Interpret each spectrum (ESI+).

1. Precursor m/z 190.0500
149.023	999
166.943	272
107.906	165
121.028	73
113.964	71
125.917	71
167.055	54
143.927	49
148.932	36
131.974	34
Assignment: Best ion formula, uncertain: C10H8NO3+. Elutes at 8.2 min.
Peak formulas, by exact mass: 121.028 = C7H5O2+ (C3H3NO lost); 149.023 = C8H5O3+ (C2H3N lost)

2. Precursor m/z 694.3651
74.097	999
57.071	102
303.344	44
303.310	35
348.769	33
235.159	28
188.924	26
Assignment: Fragments with one fitting formula: 74.097 C4H12N+. Candidate ion formulas, none certain: C32H56NO15+ (45% of fragment height). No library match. Elutes at 8.2 min.

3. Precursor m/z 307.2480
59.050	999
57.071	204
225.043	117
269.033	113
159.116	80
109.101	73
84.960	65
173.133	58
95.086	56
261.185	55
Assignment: Likely formula C16H34O5 ([M+H]+, ion C16H35O5+). Class: Organooxygen compounds. A better scan would help confirm this. Elutes at 8.2 min.
Peak formulas, by exact mass: 57.071 = C4H9+; 59.050 = C3H7O+; 95.086 = C7H11+; 109.101 = C8H13+; 159.116 = C12H15+
Candidates for C16H34O5 [M+H]+, with the chance of each: 3-[3-[3-(3-butoxypropoxy)propoxy]propoxy]propan-1-ol, CCCCOCCCOCCCOCCCOCCCO: 0.20; CCCCOCC(C)OCC(C)OCC(C)OCC(C)O: 0.12; none of these: 0.68

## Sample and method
Source given for the study: environmental samples
MS platform: Q Exactive
Preparation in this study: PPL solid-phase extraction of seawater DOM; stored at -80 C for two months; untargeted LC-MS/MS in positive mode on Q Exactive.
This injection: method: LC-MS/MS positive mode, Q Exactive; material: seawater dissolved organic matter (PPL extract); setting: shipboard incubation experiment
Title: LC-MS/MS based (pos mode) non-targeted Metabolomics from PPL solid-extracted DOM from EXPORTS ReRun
